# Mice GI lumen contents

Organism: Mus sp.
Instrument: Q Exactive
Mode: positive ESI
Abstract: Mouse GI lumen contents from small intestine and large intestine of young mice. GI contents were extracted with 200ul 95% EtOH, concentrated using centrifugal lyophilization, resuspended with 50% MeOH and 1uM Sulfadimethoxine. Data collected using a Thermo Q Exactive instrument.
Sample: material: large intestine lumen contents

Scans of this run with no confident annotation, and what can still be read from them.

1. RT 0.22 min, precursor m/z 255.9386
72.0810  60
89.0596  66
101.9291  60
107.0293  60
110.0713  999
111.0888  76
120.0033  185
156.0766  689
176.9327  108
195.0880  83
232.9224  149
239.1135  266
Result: No annotation.

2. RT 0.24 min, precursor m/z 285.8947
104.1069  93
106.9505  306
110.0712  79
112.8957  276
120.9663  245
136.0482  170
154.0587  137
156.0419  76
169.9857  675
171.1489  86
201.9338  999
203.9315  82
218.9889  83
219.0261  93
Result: Unknown.

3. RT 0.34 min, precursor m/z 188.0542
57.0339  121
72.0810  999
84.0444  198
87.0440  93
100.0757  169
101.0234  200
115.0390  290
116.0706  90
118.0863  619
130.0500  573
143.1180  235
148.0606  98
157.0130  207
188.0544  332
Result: Composition C6H7N5NaO+; not identified further. This ion alone may not settle the call. Some main peaks are unassigned, so the spectrum may be mixed.

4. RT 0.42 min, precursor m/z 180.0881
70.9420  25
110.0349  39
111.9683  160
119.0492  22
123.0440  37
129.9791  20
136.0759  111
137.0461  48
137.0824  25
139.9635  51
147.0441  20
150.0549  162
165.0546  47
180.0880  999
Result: Mass differences fit HNCO to 137.0824. Low-mass fragments fit 137.0824 C6H9N4+, 137.0461 C5H5N4O+, 136.0759 C8H10NO+, 123.0440 C7H7O2+, 110.0349 C4H4N3O+. Possible markers: 136.0759 (tyrosine immonium).

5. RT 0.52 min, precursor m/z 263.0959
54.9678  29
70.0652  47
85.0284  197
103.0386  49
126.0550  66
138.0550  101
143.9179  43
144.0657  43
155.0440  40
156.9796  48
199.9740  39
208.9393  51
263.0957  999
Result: Low-mass fragments fit 103.0386 C4H7O3+, 85.0284 C4H5O2+, 70.0652 C4H8N+. Possible markers: 70.0652 (proline immonium).

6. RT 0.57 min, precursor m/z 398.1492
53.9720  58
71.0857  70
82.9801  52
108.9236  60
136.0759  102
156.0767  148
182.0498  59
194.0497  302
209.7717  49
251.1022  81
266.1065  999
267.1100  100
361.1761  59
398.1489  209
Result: C16H24N5O5S+; most likely C16H23N5O5S as [M+H]+. No structure assigned.
Assigned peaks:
- 398.1489: C16H24N5O5S+ (precursor)
- 266.1065: C11H16N5OS+
- 251.1022: C12H15N2O4+
- 194.0497: C7H8N5S+
- 182.0498: C6H8N5S+
- 156.0767: C6H10N3O2+
- 136.0759: C8H10NO+
- 82.9801: H3O3S+
- 71.0857: C5H11+
Structure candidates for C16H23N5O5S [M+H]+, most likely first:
- 2-Methylthioribosyl-trans-zeatin, CSc1nc(NCC=C(C)CO)c2ncn(C3OC(CO)C(O)C3O)c2n1, p=36%
- something else, p=64%

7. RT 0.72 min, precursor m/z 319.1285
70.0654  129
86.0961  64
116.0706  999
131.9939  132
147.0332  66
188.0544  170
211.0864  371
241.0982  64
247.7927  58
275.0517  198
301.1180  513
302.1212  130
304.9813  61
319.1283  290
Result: Mass differences fit H2O to 301.1180. Ranked ion formulas (unconfirmed): C16H19N2O5+ 0.90. Top candidate: [M+H]+ of C16H18N2O5. Under C16H19N2O5+: assigned ions: 301.1180 C16H17N2O4+, 211.0864 C13H11N2O+, 188.0544 C7H10NO5+, 116.0706 C5H10NO2+, 86.0961 C5H12N+, 70.0654 C4H8N+.

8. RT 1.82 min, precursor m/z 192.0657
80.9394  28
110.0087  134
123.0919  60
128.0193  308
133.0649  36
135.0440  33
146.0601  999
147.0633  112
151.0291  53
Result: [M+H]+ of C10H9NO3; best candidate, uncertain: 5-hydroxyindole-3-acetic acid, O=C(O)Cc1c[nH]c2ccc(O)cc12. Likely class: Indoles and derivatives.
Assigned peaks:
- 146.0601: C9H8NO+ (CH2O2 lost)
Structure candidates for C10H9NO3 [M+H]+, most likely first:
- 5-hydroxyindole-3-acetic acid, O=C(O)Cc1c[nH]c2ccc(O)cc12, p=54%
- (2-oxo-2,3-dihydro-1H-indol-3-yl)acetic acid, O=C(O)CC1C(O)=Nc2ccccc21, p=7%
- something else, p=39%

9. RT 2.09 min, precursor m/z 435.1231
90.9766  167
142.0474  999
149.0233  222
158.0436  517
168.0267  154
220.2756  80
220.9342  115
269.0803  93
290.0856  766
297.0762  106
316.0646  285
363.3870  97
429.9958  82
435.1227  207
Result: Likely N6-Threonylcarbamoyladenosine, CC(O)C(NC(=O)Nc1ncnc2c1ncn2C1OC(CO)C(O)C1O)C(=O)O (C15H20N6O8, [M+Na]+). Likely class: Purine nucleosides.
Assigned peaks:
- 435.1227: C15H20N6NaO8+ (precursor)
- 316.0646: C11H11N5NaO5+
- 168.0267: C5H7NNaO4+
- 158.0436: C5H5N5Na+
- 149.0233: C8H5O3+
- 142.0474: C4H9NNaO3+
Structure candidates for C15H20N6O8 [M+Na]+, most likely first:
- N6-Threonylcarbamoyladenosine, CC(O)C(NC(=O)Nc1ncnc2c1ncn2C1OC(CO)C(O)C1O)C(=O)O, p=74%
- something else, p=26%

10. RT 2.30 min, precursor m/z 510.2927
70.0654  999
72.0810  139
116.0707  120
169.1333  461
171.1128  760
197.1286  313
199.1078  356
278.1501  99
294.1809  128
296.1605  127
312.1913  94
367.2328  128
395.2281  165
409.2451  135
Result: Low-mass fragments fit 171.1128 C8H15N2O2+, 169.1333 C9H17N2O+, 116.0707 C5H10NO2+, 72.0810 C4H10N+, 70.0654 C4H8N+. Possible markers: 70.0654 (proline immonium).

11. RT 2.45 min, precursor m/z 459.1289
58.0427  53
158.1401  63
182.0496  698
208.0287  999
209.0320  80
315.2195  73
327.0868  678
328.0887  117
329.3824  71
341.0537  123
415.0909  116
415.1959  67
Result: Likely CSc1nc(NC(=O)NC(C(=O)O)C(C)O)c2ncn(C3OC(CO)C(O)C3O)c2n1 (C16H22N6O8S, [M+H]+).
Assigned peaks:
- 415.0909: C15H19N4O8S+ (CH4N2 lost)
- 327.0868: C11H15N6O4S+ from *n1cnc2c(NC(=O)NC(C(=O)O)C(C)O)nc(SC)nc21
- 208.0287: C7H6N5OS+
- 182.0496: C6H8N5S+
- 158.1401: C6H16N5+
Structure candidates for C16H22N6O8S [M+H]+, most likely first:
- CSc1nc(NC(=O)NC(C(=O)O)C(C)O)c2ncn(C3OC(CO)C(O)C3O)c2n1, p=73%
- something else, p=27%

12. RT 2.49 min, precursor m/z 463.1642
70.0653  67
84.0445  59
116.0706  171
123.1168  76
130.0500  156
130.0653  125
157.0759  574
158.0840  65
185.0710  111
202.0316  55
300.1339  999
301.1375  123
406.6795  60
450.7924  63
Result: Tentative composition C21H27N4O6S+. This ion alone may not settle the call.
Assigned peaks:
- 300.1339: C16H18N3O3+
- 202.0316: C11H8NOS+
- 157.0759: C10H9N2+
- 130.0653: C9H8N+
- 130.0500: C5H8NO3+
- 123.1168: C9H15+
- 116.0706: C5H10NO2+
- 84.0445: C4H6NO+
- 70.0653: C4H8N+

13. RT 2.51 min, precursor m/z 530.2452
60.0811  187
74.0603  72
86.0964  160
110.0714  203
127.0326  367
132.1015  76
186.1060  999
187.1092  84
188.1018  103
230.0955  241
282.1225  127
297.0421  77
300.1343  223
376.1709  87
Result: Low-mass fragments fit 132.1015 C6H14NO2+, 110.0714 C5H8N3+, 86.0964 C5H12N+, 74.0603 C3H8NO+, 60.0811 C3H10N+. Possible markers: 110.0714 (histidine immonium), 86.0964 (leucine or isoleucine immonium).

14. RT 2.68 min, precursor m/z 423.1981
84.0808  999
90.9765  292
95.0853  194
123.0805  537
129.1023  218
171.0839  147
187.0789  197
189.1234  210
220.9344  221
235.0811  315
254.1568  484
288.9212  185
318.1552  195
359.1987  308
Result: C18H35N2O5S2+; most likely C18H34N2O5S2 as [M+H]+. No structure assigned.
Assigned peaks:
- 318.1552: C15H28NO2S2+
- 254.1568: C14H24NOS+
- 235.0811: C10H19O2S2+
- 189.1234: C8H17N2O3+
- 187.0789: C9H15O2S+
- 171.0839: C9H15OS+
- 129.1023: C6H13N2O+
- 123.0805: C8H11O+
- 95.0853: C7H11+
- 84.0808: C5H10N+

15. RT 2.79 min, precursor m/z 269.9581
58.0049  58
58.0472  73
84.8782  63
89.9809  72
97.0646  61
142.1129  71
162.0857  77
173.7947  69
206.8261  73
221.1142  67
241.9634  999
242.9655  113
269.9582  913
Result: Likely inorganic or metal-containing ion.

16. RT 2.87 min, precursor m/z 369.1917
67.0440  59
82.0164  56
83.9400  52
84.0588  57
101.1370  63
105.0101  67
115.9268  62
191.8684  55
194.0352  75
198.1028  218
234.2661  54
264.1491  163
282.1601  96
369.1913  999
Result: Ranked ion formulas (unconfirmed): C20H25N4O3+ 0.26.

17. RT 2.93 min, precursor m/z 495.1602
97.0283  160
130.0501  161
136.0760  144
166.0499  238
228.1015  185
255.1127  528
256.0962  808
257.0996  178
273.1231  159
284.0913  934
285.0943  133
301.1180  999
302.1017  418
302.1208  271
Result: Tentative composition C22H27N2O11+. This scan alone may not settle the call.
Assigned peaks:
- 302.1017: C16H16NO5+
- 301.1180: C16H17N2O4+
- 284.0913: C16H14NO4+
- 273.1231: C15H17N2O3+
- 256.0962: C15H14NO3+
- 255.1127: C15H15N2O2+
- 228.1015: C14H14NO2+
- 166.0499: C8H8NO3+
- 136.0760: C8H10NO+
- 130.0501: C5H8NO3+
- 97.0283: C5H5O2+

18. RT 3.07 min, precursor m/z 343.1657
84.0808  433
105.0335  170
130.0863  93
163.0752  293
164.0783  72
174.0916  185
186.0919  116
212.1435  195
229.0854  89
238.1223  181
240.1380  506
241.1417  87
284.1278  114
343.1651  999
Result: Low-mass fragments fit 130.0863 C6H12NO2+, 84.0808 C5H10N+. Possible markers: 84.0808 (lysine or pipecolate immonium). Ranked ion formulas (unconfirmed): C19H23N2O4+ 0.35.

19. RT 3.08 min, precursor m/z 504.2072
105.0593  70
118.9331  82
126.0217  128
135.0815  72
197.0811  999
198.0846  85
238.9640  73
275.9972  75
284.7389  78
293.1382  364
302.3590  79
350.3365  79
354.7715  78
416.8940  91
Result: C22H34NO12+; most likely C22H30O12 as [M+NH4]+. No structure assigned. This scan alone may not settle the call.
Assigned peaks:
- 293.1382: C16H21O5+
- 197.0811: C10H13O4+

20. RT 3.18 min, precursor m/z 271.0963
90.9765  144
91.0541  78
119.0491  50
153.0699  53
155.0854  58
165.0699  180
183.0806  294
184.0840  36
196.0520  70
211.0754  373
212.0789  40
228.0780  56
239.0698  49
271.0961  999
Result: C16H15O4+; most likely C16H14O4 as [M+H]+. No structure assigned.
Assigned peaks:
- 271.0961: C16H15O4+ (precursor)
- 239.0698: C15H11O3+ (CH4O lost)
- 228.0780: C14H12O3+•
- 211.0754: C14H11O2+ (C2H4O2 lost)
- 196.0520: C13H8O2+•
- 183.0806: C13H11O+ (C3H4O3 lost)
- 165.0699: C13H9+
- 155.0854: C12H11+
- 153.0699: C12H9+
- 119.0491: C8H7O+
- 91.0541: C7H7+
Structure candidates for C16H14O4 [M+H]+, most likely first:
- COc1cc(C=Cc2ccc(O)cc2)cc(C=O)c1O (in silico), p=12%
- COc1cc(C=Cc2ccc(O)c(C=O)c2)ccc1O, p=4%
- something else, p=84%

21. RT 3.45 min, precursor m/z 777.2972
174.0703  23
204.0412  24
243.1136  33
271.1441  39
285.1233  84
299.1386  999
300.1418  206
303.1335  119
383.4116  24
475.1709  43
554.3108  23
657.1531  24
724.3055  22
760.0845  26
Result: C39H45N4O13+; most likely C39H44N4O13 as [M+H]+. No structure assigned. Likely class: Tetrapyrroles and derivatives.
Assigned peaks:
- 475.1709: C23H27N2O9+
- 303.1335: C16H19N2O4+
- 299.1386: C17H19N2O3+
- 285.1233: C16H17N2O3+

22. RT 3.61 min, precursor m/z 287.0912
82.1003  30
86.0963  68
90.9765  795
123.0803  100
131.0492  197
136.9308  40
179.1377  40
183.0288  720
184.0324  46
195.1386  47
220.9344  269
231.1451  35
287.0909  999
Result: Low-mass fragments fit 123.0803 C8H11O+, 86.0963 C5H12N+.

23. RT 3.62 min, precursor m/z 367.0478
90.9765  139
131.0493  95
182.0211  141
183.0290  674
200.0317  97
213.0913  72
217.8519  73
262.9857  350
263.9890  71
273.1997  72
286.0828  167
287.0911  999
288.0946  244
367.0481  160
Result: C16H15O8S+; most likely C16H14O8S as [M+H]+. No structure assigned.
Assigned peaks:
- 367.0481: C16H15O8S+ (precursor)
- 287.0911: C16H15O5+ (SO3 lost)
- 286.0828: C16H14O5+•
- 262.9857: C8H7O8S+
- 213.0913: C14H13O2+
- 183.0290: C8H7O5+
- 182.0211: C8H6O5+•
- 131.0493: C9H7O+

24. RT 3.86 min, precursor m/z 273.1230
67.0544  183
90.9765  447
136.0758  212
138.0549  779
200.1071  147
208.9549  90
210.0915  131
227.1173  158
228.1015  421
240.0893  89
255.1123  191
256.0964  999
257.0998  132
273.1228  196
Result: C15H17N2O3+; most likely C15H16N2O3 as [M+H]+. No structure assigned.
Assigned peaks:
- 273.1228: C15H17N2O3+ (precursor)
- 256.0964: C15H14NO3+ (NH3 lost)
- 255.1123: C15H15N2O2+ (H2O lost)
- 228.1015: C14H14NO2+ (CH3NO lost)
- 227.1173: C14H15N2O+ (CH2O2 lost)
- 210.0915: C14H12NO+ (CH5NO2 lost)
- 200.1071: C13H14NO+ (C2H3NO2 lost)
- 138.0549: C7H8NO2+
- 136.0758: C8H10NO+
- 67.0544: C5H7+

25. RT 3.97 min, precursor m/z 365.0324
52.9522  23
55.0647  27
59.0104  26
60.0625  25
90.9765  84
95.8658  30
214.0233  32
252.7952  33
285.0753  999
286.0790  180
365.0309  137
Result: C16H13O8S+; most likely C16H12O8S as [M+H]+. No structure assigned.
Assigned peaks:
- 365.0309: C16H13O8S+ (precursor)
- 285.0753: C16H13O5+ (SO3 lost)

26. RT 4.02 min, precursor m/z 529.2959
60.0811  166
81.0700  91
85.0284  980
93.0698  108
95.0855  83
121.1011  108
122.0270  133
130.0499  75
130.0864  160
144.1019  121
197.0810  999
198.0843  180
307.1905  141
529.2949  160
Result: Low-mass fragments fit 144.1019 C7H14NO2+, 130.0864 C6H12NO2+, 130.0499 C5H8NO3+, 121.1011 C9H13+, 95.0855 C7H11+, 93.0698 C7H9+, 85.0284 C4H5O2+, 81.0700 C6H9+, 60.0811 C3H10N+. Possible markers: 85.0284 (the acylcarnitine marker).

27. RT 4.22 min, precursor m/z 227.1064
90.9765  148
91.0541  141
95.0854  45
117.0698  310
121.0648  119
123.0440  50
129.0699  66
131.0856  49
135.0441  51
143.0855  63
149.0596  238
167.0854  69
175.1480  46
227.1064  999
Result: [M+H]+ of C15H14O2; best candidate, uncertain: Pinosylvin methyl ether, COc1cc(O)cc(C=Cc2ccccc2)c1.
Assigned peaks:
- 227.1064: C15H15O2+ (precursor)
- 167.0854: C13H11+ (C2H4O2 lost)
- 149.0596: C9H9O2+ (C6H6 lost)
- 143.0855: C11H11+ (C4H4O2 lost)
- 135.0441: C8H7O2+ (C7H8 lost)
- 131.0856: C10H11+ (C5H4O2 lost)
- 129.0699: C10H9+ (C5H6O2 lost)
- 123.0440: C7H7O2+
- 121.0648: C8H9O+
- 117.0698: C9H9+
- 95.0854: C7H11+
- 91.0541: C7H7+
Structure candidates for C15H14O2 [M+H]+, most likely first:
- Pinosylvin methyl ether, COc1cc(O)cc(C=Cc2ccccc2)c1, p=63%
- C=C1C(OC)=CC(=O)C1C=Cc1ccccc1, p=4%
- 5-methoxy-2-[(E)-2-phenylethenyl]phenol, COc1ccc(C=Cc2ccccc2)c(O)c1, p=3%
- something else, p=30%

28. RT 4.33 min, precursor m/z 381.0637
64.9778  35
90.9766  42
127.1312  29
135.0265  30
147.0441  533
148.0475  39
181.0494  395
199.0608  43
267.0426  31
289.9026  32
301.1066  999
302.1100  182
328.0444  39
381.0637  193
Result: Mass differences fit SO3 to 301.1066. Ranked ion formulas (unconfirmed): C17H17O8S+ 0.51. Top candidate: [M+H]+ of C17H16O8S. Under C17H17O8S+: assigned ions: 301.1066 C17H17O5+, 199.0608 C9H11O5+, 181.0494 C9H9O4+, 147.0441 C9H7O2+.

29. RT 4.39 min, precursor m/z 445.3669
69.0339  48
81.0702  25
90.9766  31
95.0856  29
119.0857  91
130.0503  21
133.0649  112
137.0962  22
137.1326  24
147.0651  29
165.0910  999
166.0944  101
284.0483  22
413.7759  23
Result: C29H49O3+; most likely C29H48O3 as [M+H]+. No structure assigned. Likely class: Prenol lipids.
Assigned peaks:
- 165.0910: C10H13O2+
- 133.0649: C9H9O+
- 119.0857: C9H11+
- 69.0339: C4H5O+
Structure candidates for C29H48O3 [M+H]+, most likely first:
- Cc1c(C)c2c(c(C)c1O)CCC(C)(CCCC(C)CCCC(C)CCCC(C)C=O)O2 (in silico), p=9%
- Cc1c(C)c2c(c(C)c1O)CCC(C)(CCCC(C)CCCC(C)CCCC1(C)CO1)O2 (in silico), p=4%
- Cc1c(C)c2c(c(C)c1O)CC(=O)C(C)(CCCC(C)CCCC(C)CCCC(C)C)O2, p=3%
- something else, p=84%
